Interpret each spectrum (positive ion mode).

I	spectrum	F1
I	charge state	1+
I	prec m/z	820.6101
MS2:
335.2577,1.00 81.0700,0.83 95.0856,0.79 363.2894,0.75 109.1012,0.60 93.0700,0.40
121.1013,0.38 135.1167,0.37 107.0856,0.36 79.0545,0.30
Low-mass fragments fit 135.1167 C10H15+, 121.1013 C9H13+, 109.1012 C8H13+, 107.0856 C8H11+, 95.0856 C7H11+, 93.0700 C7H9+, 81.0700 C6H9+, 79.0545 C6H7+. No confident formula. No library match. Elutes at 388 s.

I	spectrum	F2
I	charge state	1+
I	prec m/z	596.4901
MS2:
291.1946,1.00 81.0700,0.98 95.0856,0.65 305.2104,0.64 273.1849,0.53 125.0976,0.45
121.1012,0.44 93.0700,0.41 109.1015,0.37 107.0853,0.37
Low-mass fragments fit 121.1012 C9H13+, 109.1015 C8H13+, 107.0853 C8H11+, 95.0856 C7H11+, 93.0700 C7H9+, 81.0700 C6H9+. No confident formula. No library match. Elutes at 386 s.

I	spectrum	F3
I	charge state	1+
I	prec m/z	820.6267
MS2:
820.6268,1.00[C46H87NNaO9+ (precursor)] 117.0910,0.03[C6H13O2+] 482.3086,0.03[C24H45NNaO7+] 265.1070,0.03[C14H17O5+] 146.0940,0.02[C8H13NNa+] 102.0677,0.02
389.2070,0.02 124.0822,0.01 89.0605,0.01 175.1352,0.01[C12H17N+•]
Likely the lipid HexCer 40:2;O3 (C46H87NO9, [M+Na]+). Another ion of the same compound would help confirm this. Elutes at 391 s.

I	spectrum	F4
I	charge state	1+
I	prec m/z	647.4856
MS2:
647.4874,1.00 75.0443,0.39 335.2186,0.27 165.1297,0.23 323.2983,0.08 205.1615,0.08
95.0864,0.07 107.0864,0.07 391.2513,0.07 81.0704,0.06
Low-mass fragments fit 81.0704 C6H9+, 75.0443 C3H7O2+. No confident formula. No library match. Elutes at 390 s.

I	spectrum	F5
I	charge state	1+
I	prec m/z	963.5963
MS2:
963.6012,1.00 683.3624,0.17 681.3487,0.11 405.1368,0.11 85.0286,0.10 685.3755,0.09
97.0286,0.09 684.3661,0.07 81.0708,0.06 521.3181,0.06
Low-mass fragments fit 97.0286 C5H5O2+, 85.0286 C4H5O2+. No confident formula. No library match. Elutes at 387 s.

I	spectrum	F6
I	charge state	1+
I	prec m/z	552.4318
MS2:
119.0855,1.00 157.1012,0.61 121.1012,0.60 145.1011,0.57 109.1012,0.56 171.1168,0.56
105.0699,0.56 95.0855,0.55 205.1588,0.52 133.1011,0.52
Low-mass fragments fit 171.1168 C13H15+, 157.1012 C12H13+, 145.1011 C11H13+, 133.1011 C10H13+, 121.1012 C9H13+, 119.0855 C9H11+, 109.1012 C8H13+, 105.0699 C8H9+, 95.0855 C7H11+. No confident formula. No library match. Elutes at 391 s.

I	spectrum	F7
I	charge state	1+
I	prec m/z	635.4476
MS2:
635.4490,1.00[C35H64NaO8+ (precursor)] 523.3234,0.15[C27H48NaO8+] 262.2571,0.06 524.3352,0.05 411.2038,0.02 109.1019,0.01[C8H13+]
525.3348,0.01 119.0866,0.01 466.0748,0.01 373.1757,0.01
Ion C35H64NaO8+, likely [M+Na]+ of C35H64O8; structure open. A better scan would help confirm this. Elutes at 389 s.

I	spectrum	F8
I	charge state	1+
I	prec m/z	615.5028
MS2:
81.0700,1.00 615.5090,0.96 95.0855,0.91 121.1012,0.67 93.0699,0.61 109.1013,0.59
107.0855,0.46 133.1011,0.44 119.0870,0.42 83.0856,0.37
Low-mass fragments fit 133.1011 C10H13+, 121.1012 C9H13+, 109.1013 C8H13+, 107.0855 C8H11+, 95.0855 C7H11+, 93.0699 C7H9+, 83.0856 C6H11+, 81.0700 C6H9+. No confident formula. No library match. Elutes at 387 s.

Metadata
Species: Zea mays with Bacillus subtilis
Mass spectrometer: Q-Exactive
Preparation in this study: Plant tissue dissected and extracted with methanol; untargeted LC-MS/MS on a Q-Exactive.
Material: corn plant tissue
Extract: methanol
Treatment: Bacillus subtilis inoculation
Dataset: Corn-Bacillus Interaction V
MassIVE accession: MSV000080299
